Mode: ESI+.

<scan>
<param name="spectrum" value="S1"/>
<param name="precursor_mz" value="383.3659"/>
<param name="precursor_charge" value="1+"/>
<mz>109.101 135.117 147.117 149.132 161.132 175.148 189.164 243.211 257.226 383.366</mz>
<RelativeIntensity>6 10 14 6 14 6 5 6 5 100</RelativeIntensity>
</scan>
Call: Composition C28H47+; not identified further. Likely class: Steroids and steroid derivatives. Estimated probability 1.00. RT = 1715 s.
Ranked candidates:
30% Campesterol, CC(C)C(C)CCC(C)C1CCC2C3CC=C4CC(O)CCC4(C)C3CCC12C as [M+H-H2O]+
4% 6alpha-hydroxycampestanol, CC(C)C(C)CCC(C)C1CCC2C3CC(O)C4CC(O)CCC4(C)C3CCC12C as [M+H-2H2O]+
66% none of these
Annotated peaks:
383.366 = C28H47+ precursor
257.226 = C19H29+
243.211 = C18H27+
189.164 = C14H21+
175.148 = C13H19+
161.132 = C12H17+
149.132 = C11H17+
147.117 = C11H15+
135.117 = C10H15+
109.101 = C8H13+

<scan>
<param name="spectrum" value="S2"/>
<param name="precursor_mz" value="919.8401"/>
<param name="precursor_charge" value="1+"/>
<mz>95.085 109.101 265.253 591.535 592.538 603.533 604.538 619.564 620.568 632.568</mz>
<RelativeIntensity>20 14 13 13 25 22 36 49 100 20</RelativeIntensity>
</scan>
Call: Composition C57H111N2O6+; not identified further. Another ion of the same compound would help confirm this. Estimated probability 0.90. RT = 1717 s.
Annotated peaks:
591.535 = C38H71O4+
265.253 = C18H33O+
109.101 = C8H13+
95.085 = C7H11+

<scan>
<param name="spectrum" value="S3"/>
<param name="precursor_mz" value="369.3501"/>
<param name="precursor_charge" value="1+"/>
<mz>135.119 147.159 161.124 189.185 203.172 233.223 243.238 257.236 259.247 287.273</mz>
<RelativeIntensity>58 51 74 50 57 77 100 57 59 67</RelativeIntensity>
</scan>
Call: Ion formula probably C27H45+. This scan alone may not settle the call. Much of the strong signal is not assigned to this ion. RT = 1719 s

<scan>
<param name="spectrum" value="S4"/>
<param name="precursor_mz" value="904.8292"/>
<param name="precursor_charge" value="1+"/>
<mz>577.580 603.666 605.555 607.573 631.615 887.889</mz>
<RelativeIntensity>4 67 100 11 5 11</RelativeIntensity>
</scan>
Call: Ion formula probably C57H110NO6+. This scan alone may not settle the call. RT = 1720 s

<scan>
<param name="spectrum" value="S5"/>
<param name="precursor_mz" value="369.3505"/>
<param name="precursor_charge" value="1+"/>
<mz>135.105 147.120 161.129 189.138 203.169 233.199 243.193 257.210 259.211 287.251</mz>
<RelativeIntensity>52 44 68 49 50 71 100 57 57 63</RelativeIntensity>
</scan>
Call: Ion formula probably C27H45+. This scan alone may not settle the call. Much of the strong signal is not assigned to this ion. RT = 1731 s

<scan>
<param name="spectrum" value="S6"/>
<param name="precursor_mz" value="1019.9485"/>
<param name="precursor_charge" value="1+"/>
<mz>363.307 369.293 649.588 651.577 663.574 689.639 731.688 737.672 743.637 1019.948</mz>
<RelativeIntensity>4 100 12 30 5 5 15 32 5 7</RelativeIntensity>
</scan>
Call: Ion formula probably C72H123O2+. This scan alone may not settle the call. Much of the strong signal is not assigned to this ion. RT = 1743 s

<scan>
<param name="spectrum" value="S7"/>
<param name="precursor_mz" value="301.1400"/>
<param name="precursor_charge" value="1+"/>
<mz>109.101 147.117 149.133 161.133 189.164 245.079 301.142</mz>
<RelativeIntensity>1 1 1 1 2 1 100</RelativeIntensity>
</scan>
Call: [M+Na]+ of C16H22O4; a weak lead is Dibutyl phthalate, CCCCOC(=O)c1ccccc1C(=O)OCCCC or something close to it. Estimated probability 0.55. RT = 1746 s.
Ranked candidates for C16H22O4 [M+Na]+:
30% Dibutyl phthalate, CCCCOC(=O)c1ccccc1C(=O)OCCCC
5% Dibutyl terephthalate, CCCCOC(=O)c1ccc(C(=O)OCCCC)cc1
3% Diisobutyl phthalate, CC(C)COC(=O)c1ccccc1C(=O)OCC(C)C
62% none of these
Annotated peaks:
301.142 = C16H22NaO4+ precursor
245.079 = C12H14NaO4+ (C4H8 lost)
189.164 = C14H21+
161.133 = C12H17+
149.133 = C11H17+
147.117 = C11H15+
109.101 = C8H13+

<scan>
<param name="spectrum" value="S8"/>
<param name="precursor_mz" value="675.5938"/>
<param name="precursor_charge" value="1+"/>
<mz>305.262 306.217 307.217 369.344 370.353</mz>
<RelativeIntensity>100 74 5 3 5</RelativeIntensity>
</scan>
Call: Composition C45H78NaO2+; not identified further. What was isolated is the M+2 isotope of that ion. RT = 1748 s

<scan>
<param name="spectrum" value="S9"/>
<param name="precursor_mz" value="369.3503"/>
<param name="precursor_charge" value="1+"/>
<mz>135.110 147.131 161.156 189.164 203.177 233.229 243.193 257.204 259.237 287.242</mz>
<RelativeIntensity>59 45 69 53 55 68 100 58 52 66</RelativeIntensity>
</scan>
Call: Ion formula probably C27H45+. This scan alone may not settle the call. Much of the strong signal is not assigned to this ion. RT = 1749 s

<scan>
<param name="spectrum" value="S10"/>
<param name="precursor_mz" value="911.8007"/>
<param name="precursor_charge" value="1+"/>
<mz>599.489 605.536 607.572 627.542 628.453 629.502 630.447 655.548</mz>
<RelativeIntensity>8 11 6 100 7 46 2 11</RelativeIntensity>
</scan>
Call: Composition C57H108NaO6+; not identified further. This scan alone may not settle the call. RT = 1753 s

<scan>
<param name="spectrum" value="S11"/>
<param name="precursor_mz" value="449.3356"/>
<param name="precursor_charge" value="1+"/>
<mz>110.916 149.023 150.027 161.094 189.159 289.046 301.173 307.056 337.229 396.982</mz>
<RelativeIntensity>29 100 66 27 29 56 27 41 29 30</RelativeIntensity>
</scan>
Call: Ion formula probably C26H45N2O4+. This scan alone may not settle the call. RT = 1758 s

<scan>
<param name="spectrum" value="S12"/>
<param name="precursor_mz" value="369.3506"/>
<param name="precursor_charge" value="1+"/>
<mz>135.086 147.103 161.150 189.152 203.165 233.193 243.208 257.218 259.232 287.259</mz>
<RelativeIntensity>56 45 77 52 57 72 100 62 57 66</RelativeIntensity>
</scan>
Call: Ion formula probably C27H45+. This scan alone may not settle the call. Much of the strong signal is not assigned to this ion. RT = 1761 s

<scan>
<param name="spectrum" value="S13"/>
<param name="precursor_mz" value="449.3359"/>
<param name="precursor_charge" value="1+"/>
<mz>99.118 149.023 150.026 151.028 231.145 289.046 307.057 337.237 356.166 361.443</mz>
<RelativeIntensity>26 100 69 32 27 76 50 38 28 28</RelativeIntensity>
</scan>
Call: Ion formula probably C26H45N2O4+. RT = 1769 s

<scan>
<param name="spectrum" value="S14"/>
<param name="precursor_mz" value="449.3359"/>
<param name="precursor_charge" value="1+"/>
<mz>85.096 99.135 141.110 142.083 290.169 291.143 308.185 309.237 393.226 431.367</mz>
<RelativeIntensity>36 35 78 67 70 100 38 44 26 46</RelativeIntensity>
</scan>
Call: Ion formula probably C26H45N2O4+. This scan alone may not settle the call. Much of the strong signal is not assigned to this ion. RT = 1769 s

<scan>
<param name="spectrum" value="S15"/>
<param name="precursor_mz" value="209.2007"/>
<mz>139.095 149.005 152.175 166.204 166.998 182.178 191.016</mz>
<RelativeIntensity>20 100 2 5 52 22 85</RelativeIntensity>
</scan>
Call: Composition C13H25N2+; not identified further. This scan alone may not settle the call. Much of the strong signal is not assigned to this ion. RT = 1776 s

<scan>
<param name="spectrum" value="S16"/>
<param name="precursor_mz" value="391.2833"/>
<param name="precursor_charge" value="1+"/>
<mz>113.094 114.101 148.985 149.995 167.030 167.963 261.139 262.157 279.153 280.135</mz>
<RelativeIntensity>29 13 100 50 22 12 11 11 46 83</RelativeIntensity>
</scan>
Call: Ion formula probably C24H39O4+. Much of the strong signal is not assigned to this ion. RT = 1779 s

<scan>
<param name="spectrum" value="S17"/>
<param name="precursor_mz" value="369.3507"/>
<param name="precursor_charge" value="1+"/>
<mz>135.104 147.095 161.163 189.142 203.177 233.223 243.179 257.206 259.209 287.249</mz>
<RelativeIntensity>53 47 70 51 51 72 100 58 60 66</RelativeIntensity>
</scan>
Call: Composition C27H45+; not identified further. This scan alone may not settle the call. Much of the strong signal is not assigned to this ion. RT = 1785 s

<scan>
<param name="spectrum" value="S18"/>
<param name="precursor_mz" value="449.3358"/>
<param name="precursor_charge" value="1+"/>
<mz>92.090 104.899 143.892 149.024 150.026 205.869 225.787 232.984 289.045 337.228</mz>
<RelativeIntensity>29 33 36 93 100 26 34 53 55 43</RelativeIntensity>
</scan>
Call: Ion formula probably C26H45N2O4+. This scan alone may not settle the call. RT = 1785 s

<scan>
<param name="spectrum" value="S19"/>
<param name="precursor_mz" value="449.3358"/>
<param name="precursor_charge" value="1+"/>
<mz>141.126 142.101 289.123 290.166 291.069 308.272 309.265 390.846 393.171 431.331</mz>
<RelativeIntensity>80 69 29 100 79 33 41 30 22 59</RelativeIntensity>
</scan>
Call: Ion formula probably C26H45N2O4+. This scan alone may not settle the call. RT = 1785 s

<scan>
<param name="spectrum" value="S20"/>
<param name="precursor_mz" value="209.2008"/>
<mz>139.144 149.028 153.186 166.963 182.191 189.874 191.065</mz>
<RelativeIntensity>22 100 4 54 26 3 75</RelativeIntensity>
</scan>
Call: Composition C13H25N2+; not identified further. This scan alone may not settle the call. Much of the strong signal is not assigned to this ion. RT = 1791 s

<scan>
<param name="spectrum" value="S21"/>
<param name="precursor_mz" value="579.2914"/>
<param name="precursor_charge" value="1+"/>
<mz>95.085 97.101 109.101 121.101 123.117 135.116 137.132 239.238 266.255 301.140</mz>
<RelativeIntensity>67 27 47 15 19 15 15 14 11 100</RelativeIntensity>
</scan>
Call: Ion formula probably C32H44NaO8+. Estimated probability 0.59. RT = 1792 s.
Annotated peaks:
301.140 = C16H22NaO4+
137.132 = C10H17+
135.116 = C10H15+
123.117 = C9H15+
121.101 = C9H13+
109.101 = C8H13+
97.101 = C7H13+
95.085 = C7H11+

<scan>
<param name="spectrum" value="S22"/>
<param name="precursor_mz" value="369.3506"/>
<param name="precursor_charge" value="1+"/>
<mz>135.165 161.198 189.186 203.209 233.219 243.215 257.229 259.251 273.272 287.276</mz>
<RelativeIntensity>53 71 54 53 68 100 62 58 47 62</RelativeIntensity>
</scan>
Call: Ion formula probably C27H45+. This scan alone may not settle the call. Much of the strong signal is not assigned to this ion. RT = 1796 s

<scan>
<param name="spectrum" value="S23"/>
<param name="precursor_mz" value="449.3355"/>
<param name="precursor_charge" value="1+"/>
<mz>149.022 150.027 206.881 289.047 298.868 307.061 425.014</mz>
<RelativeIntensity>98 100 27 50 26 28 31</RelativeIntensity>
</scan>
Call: Ion formula probably C26H45N2O4+. This scan alone may not settle the call. RT = 1798 s

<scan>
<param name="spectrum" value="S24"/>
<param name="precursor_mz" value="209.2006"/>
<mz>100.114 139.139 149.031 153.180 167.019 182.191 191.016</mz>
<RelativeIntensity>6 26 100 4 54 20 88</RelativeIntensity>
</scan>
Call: Composition C13H25N2+; not identified further. This scan alone may not settle the call. Much of the strong signal is not assigned to this ion. RT = 1803 s

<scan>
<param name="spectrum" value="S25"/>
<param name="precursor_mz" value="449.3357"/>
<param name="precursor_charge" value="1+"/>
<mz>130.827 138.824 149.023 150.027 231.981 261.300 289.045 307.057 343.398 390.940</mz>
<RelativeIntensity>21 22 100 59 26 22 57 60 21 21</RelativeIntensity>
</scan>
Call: Ion formula probably C26H45N2O4+. This scan alone may not settle the call. RT = 1809 s

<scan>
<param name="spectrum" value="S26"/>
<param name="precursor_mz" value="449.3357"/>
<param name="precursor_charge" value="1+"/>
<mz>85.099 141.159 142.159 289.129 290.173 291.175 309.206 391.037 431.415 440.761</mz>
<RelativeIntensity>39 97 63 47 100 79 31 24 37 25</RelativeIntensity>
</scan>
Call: Ion formula probably C26H45N2O4+. This scan alone may not settle the call. RT = 1810 s

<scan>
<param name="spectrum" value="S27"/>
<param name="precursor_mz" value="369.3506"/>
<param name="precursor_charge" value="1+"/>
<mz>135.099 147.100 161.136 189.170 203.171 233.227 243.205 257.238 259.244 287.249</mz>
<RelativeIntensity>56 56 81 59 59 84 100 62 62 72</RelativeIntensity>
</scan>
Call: Composition C27H45+; not identified further. This scan alone may not settle the call. Much of the strong signal is not assigned to this ion. RT = 1813 s

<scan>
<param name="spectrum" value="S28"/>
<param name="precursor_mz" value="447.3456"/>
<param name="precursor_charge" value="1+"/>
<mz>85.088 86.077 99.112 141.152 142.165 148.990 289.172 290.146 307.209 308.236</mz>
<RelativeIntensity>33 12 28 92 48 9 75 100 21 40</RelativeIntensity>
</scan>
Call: Ion formula probably C28H47O4+. This scan alone may not settle the call. Much of the strong signal is not assigned to this ion. RT = 1814 s

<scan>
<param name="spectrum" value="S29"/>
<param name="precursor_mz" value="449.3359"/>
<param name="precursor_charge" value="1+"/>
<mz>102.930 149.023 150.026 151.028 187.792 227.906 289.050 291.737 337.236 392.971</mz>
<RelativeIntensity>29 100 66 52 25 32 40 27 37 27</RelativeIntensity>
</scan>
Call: Ion formula probably C26H45N2O4+. This scan alone may not settle the call. RT = 1822 s

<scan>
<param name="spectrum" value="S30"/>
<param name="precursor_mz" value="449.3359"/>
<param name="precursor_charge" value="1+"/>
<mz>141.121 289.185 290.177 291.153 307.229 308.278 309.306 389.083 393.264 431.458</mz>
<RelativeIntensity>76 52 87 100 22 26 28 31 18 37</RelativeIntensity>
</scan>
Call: Ion formula probably C26H45N2O4+. This scan alone may not settle the call. Much of the strong signal is not assigned to this ion. RT = 1823 s

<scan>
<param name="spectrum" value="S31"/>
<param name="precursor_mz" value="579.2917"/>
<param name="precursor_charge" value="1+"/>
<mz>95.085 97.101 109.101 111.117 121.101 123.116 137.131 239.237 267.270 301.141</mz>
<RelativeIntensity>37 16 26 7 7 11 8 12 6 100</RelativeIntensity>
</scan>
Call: Ion formula probably C32H44NaO8+. Estimated probability 0.59. RT = 1824 s.
Annotated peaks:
301.141 = C16H22NaO4+
239.237 = C16H31O+
123.116 = C9H15+
121.101 = C9H13+
111.117 = C8H15+
109.101 = C8H13+
97.101 = C7H13+
95.085 = C7H11+

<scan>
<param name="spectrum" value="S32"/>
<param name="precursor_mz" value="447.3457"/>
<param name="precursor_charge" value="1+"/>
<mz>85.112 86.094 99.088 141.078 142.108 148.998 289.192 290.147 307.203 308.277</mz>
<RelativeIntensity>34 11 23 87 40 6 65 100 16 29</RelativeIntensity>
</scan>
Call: Ion formula probably C28H47O4+. This scan alone may not settle the call. Much of the strong signal is not assigned to this ion. RT = 1825 s

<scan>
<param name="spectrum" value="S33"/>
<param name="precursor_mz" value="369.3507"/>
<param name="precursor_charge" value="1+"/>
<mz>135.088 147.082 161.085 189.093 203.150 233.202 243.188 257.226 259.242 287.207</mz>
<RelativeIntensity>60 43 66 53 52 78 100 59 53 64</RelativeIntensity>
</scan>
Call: Composition C27H45+; not identified further. This scan alone may not settle the call. Much of the strong signal is not assigned to this ion. RT = 1827 s

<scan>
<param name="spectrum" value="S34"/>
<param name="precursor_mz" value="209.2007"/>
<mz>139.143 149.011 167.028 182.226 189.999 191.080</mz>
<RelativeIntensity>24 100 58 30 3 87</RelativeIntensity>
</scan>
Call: Reads as siloxane background ion. This scan alone may not settle the call. Estimated probability 0.92. RT = 1831 s

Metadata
Sample origin: Homo sapiens
Study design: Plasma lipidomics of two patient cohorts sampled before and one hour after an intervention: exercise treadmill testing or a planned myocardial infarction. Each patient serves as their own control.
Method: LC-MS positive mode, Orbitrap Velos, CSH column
Extract: modified Folch chloroform/methanol
Material: plasma
Dataset: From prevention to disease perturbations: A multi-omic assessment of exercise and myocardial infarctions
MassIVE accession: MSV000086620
